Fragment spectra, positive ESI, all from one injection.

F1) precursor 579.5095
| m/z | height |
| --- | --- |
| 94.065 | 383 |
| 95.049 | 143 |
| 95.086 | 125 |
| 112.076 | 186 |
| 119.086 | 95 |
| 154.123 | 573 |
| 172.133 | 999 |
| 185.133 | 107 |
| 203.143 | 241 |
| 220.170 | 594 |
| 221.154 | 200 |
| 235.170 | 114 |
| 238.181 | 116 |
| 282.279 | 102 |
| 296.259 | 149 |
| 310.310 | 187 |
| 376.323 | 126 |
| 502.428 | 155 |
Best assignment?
Tentative formulas, best first: C35H67N2O4+ (score 0.71, explains 92%). Under C35H67N2O4+: main product ions: 310.310 C20H40NO+, 296.259 C18H34NO2+, 282.279 C18H36NO+, 238.181 C14H24NO2+, 235.170 C15H23O2+, 221.154 C14H21O2+, 220.170 C14H22NO+, 203.143 C14H19O+, 185.133 C14H17+, 172.133 C9H18NO2+, 154.123 C9H16NO+, 119.086 C9H11+, 112.076 C6H10NO+, 95.086 C7H11+, 95.049 C6H7O+, 94.065 C6H8N+. Retention time: 12.0 min.

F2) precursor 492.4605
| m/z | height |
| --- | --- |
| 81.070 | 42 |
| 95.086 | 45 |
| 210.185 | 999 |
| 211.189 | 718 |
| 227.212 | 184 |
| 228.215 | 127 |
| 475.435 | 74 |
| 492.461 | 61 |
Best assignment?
Tentative composition C31H59N2O2+. The selected precursor is its M+1 isotope peak. Retention time: 12.0 min.

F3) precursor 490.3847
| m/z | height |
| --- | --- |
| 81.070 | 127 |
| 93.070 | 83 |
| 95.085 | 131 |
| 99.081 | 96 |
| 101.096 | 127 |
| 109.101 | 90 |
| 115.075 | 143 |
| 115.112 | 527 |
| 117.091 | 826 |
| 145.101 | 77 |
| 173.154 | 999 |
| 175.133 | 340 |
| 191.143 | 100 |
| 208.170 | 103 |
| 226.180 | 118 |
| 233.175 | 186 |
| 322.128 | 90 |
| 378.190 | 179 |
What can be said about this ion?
Small ions: 173.154 C10H21O2+, 145.101 C11H13+, 117.091 C6H13O2+, 115.112 C7H15O+, 115.075 C6H11O2+, 109.101 C8H13+, 101.096 C6H13O+, 99.081 C6H11O+, 95.085 C7H11+, 93.070 C7H9+, 81.070 C6H9+. Tentative formulas, best first: C25H52N3O6+ (score 0.17, explains 92%). Retention time: 12.1 min.

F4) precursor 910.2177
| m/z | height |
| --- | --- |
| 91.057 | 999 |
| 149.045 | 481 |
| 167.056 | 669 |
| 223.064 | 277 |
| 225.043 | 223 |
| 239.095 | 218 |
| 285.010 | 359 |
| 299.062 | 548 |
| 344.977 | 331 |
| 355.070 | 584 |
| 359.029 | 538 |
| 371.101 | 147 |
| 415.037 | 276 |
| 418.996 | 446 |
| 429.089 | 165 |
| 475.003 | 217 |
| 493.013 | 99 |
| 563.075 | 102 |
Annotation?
Likely siloxane background ion. Retention time: 12.1 min.

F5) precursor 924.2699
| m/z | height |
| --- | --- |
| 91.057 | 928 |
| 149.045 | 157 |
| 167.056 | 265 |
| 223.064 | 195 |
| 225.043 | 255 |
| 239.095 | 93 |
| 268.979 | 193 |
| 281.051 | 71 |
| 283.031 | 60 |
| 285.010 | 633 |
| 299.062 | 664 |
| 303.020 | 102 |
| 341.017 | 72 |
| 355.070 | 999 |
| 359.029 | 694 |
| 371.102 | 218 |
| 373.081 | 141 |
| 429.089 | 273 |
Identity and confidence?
Likely siloxane background ion. Retention time: 12.1 min.

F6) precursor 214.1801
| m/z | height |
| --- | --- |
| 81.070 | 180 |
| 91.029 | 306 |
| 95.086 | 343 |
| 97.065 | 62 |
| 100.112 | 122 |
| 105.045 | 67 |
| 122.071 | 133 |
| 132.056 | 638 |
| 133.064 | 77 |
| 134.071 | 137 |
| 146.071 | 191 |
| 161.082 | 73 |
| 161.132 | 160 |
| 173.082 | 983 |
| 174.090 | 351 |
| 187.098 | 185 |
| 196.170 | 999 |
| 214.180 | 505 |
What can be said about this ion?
Tentative composition C12H24NO2+. The call may need more than this one scan. Retention time: 12.1 min.

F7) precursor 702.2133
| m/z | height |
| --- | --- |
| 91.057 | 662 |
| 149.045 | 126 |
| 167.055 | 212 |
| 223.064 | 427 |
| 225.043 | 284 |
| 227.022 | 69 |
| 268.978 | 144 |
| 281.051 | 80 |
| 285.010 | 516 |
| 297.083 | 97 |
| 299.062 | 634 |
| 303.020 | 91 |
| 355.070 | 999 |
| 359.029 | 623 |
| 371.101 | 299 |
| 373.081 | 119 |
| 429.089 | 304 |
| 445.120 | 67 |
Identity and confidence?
Likely siloxane background ion. Retention time: 12.1 min.

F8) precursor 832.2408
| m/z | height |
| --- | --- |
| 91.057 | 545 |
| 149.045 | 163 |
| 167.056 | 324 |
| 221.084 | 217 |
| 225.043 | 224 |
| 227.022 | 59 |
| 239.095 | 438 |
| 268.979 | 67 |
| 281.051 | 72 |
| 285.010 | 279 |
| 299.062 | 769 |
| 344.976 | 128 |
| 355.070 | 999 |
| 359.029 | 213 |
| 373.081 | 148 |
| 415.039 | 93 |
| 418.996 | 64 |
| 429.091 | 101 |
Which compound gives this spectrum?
Likely siloxane background ion. Retention time: 12.2 min.

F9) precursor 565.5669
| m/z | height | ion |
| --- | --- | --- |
| 158.154 | 126 | C9H20NO+ |
| 281.295 | 317 | C18H37N2+ |
| 282.279 | 999 | C18H36NO+ |
| 299.306 | 245 | C18H39N2O+ |
| 309.327 | 313 | C20H41N2+ |
| 310.311 | 940 | C20H40NO+ |
| 327.338 | 196 | C20H43N2O+ |
| 565.565 | 161 | C36H73N2O2+ (precursor) |
Identity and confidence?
[M+H]+ of C36H72N2O2; probably N-[2-(hexadecanoylamino)ethyl]octadecanamide, CCCCCCCCCCCCCCCCCC(=O)NCCNC(=O)CCCCCCCCCCCCCCC or a near isomer. Class: Fatty Acyls. Retention time: 12.3 min.
Candidates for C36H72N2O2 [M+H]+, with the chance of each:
  N-[2-(hexadecanoylamino)ethyl]octadecanamide, CCCCCCCCCCCCCCCCCC(=O)NCCNC(=O)CCCCCCCCCCCCCCC: 0.73
  other: 0.27

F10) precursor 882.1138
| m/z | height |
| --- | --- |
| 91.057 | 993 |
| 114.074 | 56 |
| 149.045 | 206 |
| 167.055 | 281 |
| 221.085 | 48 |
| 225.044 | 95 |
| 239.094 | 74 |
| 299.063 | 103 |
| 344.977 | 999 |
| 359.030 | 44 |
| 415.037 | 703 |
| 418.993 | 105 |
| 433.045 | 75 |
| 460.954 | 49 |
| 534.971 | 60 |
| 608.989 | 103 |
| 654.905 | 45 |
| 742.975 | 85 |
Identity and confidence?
Likely siloxane background ion. This scan alone may not settle the call. Retention time: 12.4 min.

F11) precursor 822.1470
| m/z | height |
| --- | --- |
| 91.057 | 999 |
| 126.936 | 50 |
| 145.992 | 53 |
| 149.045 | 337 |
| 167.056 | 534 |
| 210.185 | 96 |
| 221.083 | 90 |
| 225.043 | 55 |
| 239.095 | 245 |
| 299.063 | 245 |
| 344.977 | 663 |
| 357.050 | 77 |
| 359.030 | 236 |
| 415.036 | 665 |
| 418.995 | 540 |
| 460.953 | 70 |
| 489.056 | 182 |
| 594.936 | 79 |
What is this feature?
Likely siloxane background ion. This scan alone may not settle the call. Retention time: 12.4 min.

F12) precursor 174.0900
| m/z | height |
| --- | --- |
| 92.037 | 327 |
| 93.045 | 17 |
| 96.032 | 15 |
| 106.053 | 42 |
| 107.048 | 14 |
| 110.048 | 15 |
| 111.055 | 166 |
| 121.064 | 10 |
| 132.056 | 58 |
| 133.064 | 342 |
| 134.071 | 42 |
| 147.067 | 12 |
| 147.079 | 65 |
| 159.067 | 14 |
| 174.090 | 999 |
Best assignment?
Losses from the precursor: HCN to 147.079. Small ions: 134.071 C7H8N3+, 132.056 C7H6N3+. Retention time: 12.4 min.

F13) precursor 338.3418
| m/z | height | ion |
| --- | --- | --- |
| 81.070 | 380 | C6H9+ |
| 83.086 | 632 | C6H11+ |
| 93.070 | 180 | C7H9+ |
| 95.086 | 478 | C7H11+ |
| 97.065 | 166 | C6H9O+ |
| 97.101 | 607 | C7H13+ |
| 100.076 | 207 | C5H10NO+ |
| 107.086 | 197 | C8H11+ |
| 109.101 | 304 | C8H13+ |
| 111.081 | 186 | C7H11O+ |
| 111.117 | 318 | C8H15+ |
| 114.091 | 215 | C6H12NO+ |
| 121.101 | 299 | C9H13+ |
| 135.117 | 357 | C10H15+ |
| 149.133 | 255 | C11H17+ |
| 303.305 | 387 | C22H39+ |
| 321.315 | 438 | C22H41O+ |
| 338.342 | 999 | C22H44NO+ (precursor) |
Annotation?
Likely formula C22H43NO ([M+H]+, ion C22H44NO+). Class: Fatty Acyls. Retention time: 12.5 min.

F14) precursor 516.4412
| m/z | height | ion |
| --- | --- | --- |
| 81.070 | 324 | C6H9+ |
| 95.086 | 280 | C7H11+ |
| 98.096 | 228 | C6H12N+ |
| 105.070 | 387 | C8H9+ |
| 119.086 | 379 | C9H11+ |
| 131.086 | 260 | C10H11+ |
| 133.101 | 320 | C10H13+ |
| 151.076 | 240 | C9H11O2+ |
| 157.101 | 282 | C12H13+ |
| 159.117 | 256 | C12H15+ |
| 161.133 | 226 | C12H17+ |
| 173.133 | 212 | C13H17+ |
| 175.148 | 450 | C13H19+ |
| 189.164 | 245 | C14H21+ |
| 199.148 | 481 | C15H19+ |
| 217.159 | 999 | C15H21O+ |
| 234.185 | 479 | C15H24NO+ |
| 235.169 | 780 | C15H23O2+ |
Annotation?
The ion is C33H58NO3+. This scan alone may not settle the call. Retention time: 12.5 min.

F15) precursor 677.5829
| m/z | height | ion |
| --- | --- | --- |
| 81.070 | 72 | C6H9+ |
| 95.086 | 67 | C7H11+ |
| 109.101 | 77 | C8H13+ |
| 121.101 | 54 | C9H13+ |
| 154.123 | 365 | C9H16NO+ |
| 168.138 | 396 | C10H18NO+ |
| 172.133 | 174 | C9H18NO2+ |
| 186.149 | 999 | C10H20NO2+ |
| 210.185 | 913 | C13H24NO+ |
| 228.196 | 975 | C13H26NO2+ |
| 311.237 | 65 | C22H31O+ |
| 328.264 | 61 | C22H34NO+ |
| 329.248 | 177 | C22H33O2+ |
| 346.274 | 274 | C22H36NO2+ |
| 364.285 | 201 | C22H38NO3+ |
| 396.311 | 110 | C23H42NO4+ |
| 474.430 | 97 | C31H56NO2+ |
| 492.440 | 70 | C31H58NO3+ |
What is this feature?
Tentative composition C41H77N2O5+. Retention time: 12.5 min.

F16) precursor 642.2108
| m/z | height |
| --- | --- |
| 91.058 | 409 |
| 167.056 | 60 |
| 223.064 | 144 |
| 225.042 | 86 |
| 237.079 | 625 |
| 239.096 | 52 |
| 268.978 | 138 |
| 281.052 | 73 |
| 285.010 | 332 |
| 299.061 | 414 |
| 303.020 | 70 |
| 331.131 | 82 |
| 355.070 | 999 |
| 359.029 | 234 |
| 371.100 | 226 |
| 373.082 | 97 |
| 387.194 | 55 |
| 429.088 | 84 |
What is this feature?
Likely siloxane background ion. Retention time: 12.5 min.

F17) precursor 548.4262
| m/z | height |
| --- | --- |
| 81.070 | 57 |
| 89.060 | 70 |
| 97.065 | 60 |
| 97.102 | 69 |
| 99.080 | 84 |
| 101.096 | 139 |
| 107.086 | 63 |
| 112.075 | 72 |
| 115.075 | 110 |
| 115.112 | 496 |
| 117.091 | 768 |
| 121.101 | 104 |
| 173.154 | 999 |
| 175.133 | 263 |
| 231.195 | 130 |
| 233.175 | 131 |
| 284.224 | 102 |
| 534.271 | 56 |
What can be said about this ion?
Tentative formulas, best first: C30H63NO3PS+ (score 0.60, explains 88%). Top candidate: [M+H]+ of C30H62NO3PS. Under C30H63NO3PS+: main product ions: 121.101 C9H13+, 107.086 C8H11+, 97.102 C7H13+, 81.070 C6H9+. Retention time: 12.6 min.

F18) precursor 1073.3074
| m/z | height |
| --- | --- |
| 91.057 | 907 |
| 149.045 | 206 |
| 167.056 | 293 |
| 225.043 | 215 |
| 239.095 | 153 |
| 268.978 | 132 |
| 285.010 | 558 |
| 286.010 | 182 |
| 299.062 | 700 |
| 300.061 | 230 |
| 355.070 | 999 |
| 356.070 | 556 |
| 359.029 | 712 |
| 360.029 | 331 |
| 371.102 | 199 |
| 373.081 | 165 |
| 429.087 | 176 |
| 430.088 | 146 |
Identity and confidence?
Likely siloxane background ion. Retention time: 12.7 min.

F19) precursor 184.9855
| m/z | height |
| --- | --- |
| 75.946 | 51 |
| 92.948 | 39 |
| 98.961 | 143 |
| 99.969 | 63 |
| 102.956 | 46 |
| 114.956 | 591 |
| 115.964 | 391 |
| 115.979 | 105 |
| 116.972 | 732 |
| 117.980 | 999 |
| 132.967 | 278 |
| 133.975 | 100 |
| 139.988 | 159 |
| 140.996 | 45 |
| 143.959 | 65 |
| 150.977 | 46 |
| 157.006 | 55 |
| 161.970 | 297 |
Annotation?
Likely inorganic or metal-containing ion. Retention time: 12.7 min.

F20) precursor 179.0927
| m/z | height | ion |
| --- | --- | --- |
| 81.045 | 116 | C4H5N2+ |
| 95.060 | 310 | C5H7N2+ |
| 96.056 | 57 | C4H6N3+ |
| 97.040 | 91 | C4H5N2O+ |
| 97.076 | 132 | C5H9N2+ |
| 110.071 | 77 | C5H8N3+ |
| 111.092 | 80 | C6H11N2+ |
| 121.076 | 76 | C7H9N2+ |
| 122.071 | 84 | C6H8N3+ |
| 136.087 | 115 | C7H10N3+ |
| 137.082 | 999 | C6H9N4+ |
| 138.087 | 65 |  |
| 138.103 | 214 |  |
| 155.975 | 68 |  |
| 161.083 | 84 | C8H9N4+ |
| 162.086 | 65 |  |
| 162.103 | 207 |  |
| 179.093 | 242 | C8H11N4O+ (precursor) |
Identity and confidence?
Likely formula C8H10N4O ([M+H]+, ion C8H11N4O+). Retention time: 12.7 min.

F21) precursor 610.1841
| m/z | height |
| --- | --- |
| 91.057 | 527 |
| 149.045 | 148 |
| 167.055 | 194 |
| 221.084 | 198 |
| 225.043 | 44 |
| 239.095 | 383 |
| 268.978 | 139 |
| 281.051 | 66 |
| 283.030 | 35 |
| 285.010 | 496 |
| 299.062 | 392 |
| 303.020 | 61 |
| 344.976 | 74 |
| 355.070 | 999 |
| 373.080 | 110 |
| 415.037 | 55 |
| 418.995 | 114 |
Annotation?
Likely siloxane background ion. Retention time: 12.8 min.

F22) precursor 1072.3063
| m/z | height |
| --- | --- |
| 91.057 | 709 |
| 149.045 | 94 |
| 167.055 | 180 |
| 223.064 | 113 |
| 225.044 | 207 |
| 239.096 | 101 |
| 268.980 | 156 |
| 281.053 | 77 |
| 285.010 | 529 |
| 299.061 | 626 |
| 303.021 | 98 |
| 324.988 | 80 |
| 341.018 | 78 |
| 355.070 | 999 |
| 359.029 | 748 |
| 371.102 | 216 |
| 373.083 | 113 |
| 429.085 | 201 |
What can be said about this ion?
Likely siloxane background ion. Retention time: 12.8 min.

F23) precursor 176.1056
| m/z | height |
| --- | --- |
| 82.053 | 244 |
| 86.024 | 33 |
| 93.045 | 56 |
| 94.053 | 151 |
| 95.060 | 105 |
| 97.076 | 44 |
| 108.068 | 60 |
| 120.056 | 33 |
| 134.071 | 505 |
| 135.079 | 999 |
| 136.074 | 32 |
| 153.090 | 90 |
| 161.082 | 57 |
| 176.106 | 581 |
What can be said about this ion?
Small ions: 161.082 C8H9N4+, 134.071 C7H8N3+. Retention time: 12.8 min.

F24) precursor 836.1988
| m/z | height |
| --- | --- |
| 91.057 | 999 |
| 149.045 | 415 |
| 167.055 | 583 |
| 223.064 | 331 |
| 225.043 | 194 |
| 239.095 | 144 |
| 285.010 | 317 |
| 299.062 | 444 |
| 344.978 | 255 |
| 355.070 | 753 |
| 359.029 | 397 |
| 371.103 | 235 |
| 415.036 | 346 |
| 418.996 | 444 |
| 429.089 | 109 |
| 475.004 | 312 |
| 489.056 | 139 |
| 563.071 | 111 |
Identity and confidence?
Likely siloxane background ion. Retention time: 12.9 min.

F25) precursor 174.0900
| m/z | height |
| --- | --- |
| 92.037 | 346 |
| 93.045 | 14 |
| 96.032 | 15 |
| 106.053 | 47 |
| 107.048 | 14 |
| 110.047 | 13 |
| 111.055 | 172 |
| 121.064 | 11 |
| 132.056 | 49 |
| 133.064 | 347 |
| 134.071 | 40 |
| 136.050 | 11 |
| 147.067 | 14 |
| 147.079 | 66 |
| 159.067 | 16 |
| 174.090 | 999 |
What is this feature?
Losses from the precursor: HCN to 147.079. Small ions: 134.071 C7H8N3+, 132.056 C7H6N3+. Retention time: 12.9 min.

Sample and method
Source given for the study: environmental samples
Acquired on: Q Exactive
Study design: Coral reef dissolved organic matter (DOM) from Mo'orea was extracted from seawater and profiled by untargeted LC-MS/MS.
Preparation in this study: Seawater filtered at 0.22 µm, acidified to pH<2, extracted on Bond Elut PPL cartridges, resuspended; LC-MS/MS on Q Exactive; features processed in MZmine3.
Method: Q Exactive LC-MS/MS, PPL extract
Material: seawater DOM (PPL extract)
Setting: coral reef, Mo'orea
Study: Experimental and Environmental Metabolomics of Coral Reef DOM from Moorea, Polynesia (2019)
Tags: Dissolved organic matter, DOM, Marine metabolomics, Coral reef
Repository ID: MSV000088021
